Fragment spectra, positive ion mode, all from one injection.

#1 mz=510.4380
97.1015 (7, C7H13+), 111.1171 (5, C8H15+), 117.0914 (4, C6H13O2+), 133.0864 (100), 177.1128 (28), 195.1234 (6, C8H19O5+), 239.1500 (6, C10H23O6+), 283.1762 (16, C12H27O7+), 299.2958 (3), 493.4115 (5, C27H57O7+ (loss of NH3))
Identity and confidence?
Tentatively CCCCCCCCCCCCCCCOCCOCCOCCOCCOCCOCCO or a related isomer (C27H56O7, [M+NH4]+). Likely class: Organooxygen compounds. Retention 10.0 min.
Candidates for C27H56O7 [M+NH4]+, with the chance of each: CCCCCCCCCCCCCCCOCCOCCOCCOCCOCCOCCO 0.27; something else 0.73

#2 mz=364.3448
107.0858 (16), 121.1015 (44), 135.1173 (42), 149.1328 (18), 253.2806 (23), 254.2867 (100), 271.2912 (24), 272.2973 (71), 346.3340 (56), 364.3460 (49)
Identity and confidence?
Mass differences fit H2O to 346.3340. By mass alone: 149.1328 C11H17+, 135.1173 C10H15+, 121.1015 C9H13+, 107.0858 C8H11+. Retention 10.0 min.

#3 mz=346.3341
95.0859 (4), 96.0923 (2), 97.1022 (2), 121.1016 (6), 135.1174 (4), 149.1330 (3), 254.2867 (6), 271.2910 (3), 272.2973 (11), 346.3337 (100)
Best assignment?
By mass alone: 135.1174 C10H15+, 121.1016 C9H13+, 95.0859 C7H11+. Retention 10.0 min.

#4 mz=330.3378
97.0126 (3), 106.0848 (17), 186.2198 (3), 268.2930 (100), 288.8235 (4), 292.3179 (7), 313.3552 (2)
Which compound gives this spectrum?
Tentative composition C20H44NO2+. Much of the strong signal is not assigned to this ion. Retention 10.1 min.

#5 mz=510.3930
104.1072 (100, C5H14NO+), 125.0000 (3), 184.0738 (15, C5H15NO4P+), 510.3930 (50, C26H57NO6P+ (precursor))
Best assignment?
Probably LPC O-18:0, C26H56NO6P, as [M+H]+. Retention 10.2 min.

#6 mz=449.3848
97.1016 (9, C7H13+), 99.1169 (3), 111.1170 (4), 133.0865 (100), 151.0969 (7, C6H15O4+), 177.1131 (14), 195.1241 (8, C8H19O5+), 222.0053 (6), 239.1497 (13, C10H23O6+), 282.2439 (38)
Identity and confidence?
Tentatively CCCCCCCCCCCCCCCOCCOCCOCCOCCOCCO or a related isomer (C25H52O6, [M+H]+). Likely class: Organooxygen compounds. Retention 10.2 min.
Candidates for C25H52O6 [M+H]+, with the chance of each: CCCCCCCCCCCCCCCOCCOCCOCCOCCOCCO 0.47; CC(C)CCCC(C)CCCC(C)CCOCCOCCOCCOCCOCCO 0.08; something else 0.45

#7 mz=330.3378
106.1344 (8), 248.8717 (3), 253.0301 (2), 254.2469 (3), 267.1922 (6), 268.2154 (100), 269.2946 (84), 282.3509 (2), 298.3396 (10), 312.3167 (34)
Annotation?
Tentative composition C20H44NO2+. Much of the strong signal is not assigned to this ion. Retention 10.3 min.

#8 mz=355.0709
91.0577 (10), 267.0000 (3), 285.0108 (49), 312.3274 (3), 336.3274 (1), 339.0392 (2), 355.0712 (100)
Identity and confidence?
Likely siloxane background ion. Retention 10.3 min.

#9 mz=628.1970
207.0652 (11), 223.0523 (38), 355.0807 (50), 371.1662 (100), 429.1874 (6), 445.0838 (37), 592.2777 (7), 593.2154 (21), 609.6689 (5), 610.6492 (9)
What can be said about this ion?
Ranked ion formulas (unconfirmed): C30H34N3O10S+, score 0.10. Retention 10.4 min.

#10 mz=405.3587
97.1014 (8, C7H13+), 99.1170 (3), 107.0706 (12, C4H11O3+), 111.1173 (4), 133.0864 (100), 151.0971 (16, C6H15O4+), 177.1127 (14), 195.1234 (42, C8H19O5+), 405.3582 (2, C23H49O5+ (precursor))
What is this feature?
Ion C23H49O5+, likely [M+H]+ of C23H48O5; structure open. Likely class: Organooxygen compounds. Retention 10.4 min.
Candidates for C23H48O5 [M+H]+, with the chance of each: 2-[2-[2-(2-pentadecoxyethoxy)ethoxy]ethoxy]ethanol, CCCCCCCCCCCCCCCOCCOCCOCCOCCO 0.30; something else 0.70

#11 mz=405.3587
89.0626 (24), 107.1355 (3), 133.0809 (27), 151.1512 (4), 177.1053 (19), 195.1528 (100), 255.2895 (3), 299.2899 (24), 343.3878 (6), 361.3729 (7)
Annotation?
Ion formula C23H49O5+; adduct and structure open. A better scan would help confirm this. Much of the strong signal is not assigned to this ion. Retention 10.4 min.

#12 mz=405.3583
97.1017 (9, C7H13+), 107.0706 (16, C4H11O3+), 111.1170 (4, C8H15+), 133.0862 (100), 151.0974 (12, C6H15O4+), 177.1125 (20), 195.1231 (50, C8H19O5+), 327.1751 (8), 399.6957 (4), 405.3532 (12)
Annotation?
Ion C23H49O5+, likely [M+H]+ of C23H48O5; structure open. Likely class: Organooxygen compounds. Retention 10.6 min.
Candidates for C23H48O5 [M+H]+, with the chance of each: 2-[2-[2-(2-pentadecoxyethoxy)ethoxy]ethoxy]ethanol, CCCCCCCCCCCCCCCOCCOCCOCCOCCO 0.30; something else 0.70

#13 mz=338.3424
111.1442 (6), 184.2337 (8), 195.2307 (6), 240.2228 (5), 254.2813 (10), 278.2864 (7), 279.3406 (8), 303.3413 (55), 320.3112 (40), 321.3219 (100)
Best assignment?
Tentative composition C22H44NO+. Much of the strong signal is not assigned to this ion. Retention 10.6 min.

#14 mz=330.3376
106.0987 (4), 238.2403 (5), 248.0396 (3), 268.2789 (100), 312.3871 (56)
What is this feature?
Ion formula C20H44NO2+; adduct and structure open. Much of the strong signal is not assigned to this ion. Retention 10.6 min.

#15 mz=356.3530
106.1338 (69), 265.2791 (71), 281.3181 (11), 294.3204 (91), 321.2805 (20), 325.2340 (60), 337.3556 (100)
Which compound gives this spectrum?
Tentative composition C22H46NO2+. Much of the strong signal is not assigned to this ion. Retention 10.7 min.

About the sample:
Organism or sample type: Homo sapiens
Acquired on: LTQ Orbitrap Velos
Study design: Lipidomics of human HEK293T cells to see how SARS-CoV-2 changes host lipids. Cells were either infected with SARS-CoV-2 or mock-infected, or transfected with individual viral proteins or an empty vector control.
Sample metadata: material: cells; treatment: GFP plasmid; strain: HEK293T; time: 48 h
Project: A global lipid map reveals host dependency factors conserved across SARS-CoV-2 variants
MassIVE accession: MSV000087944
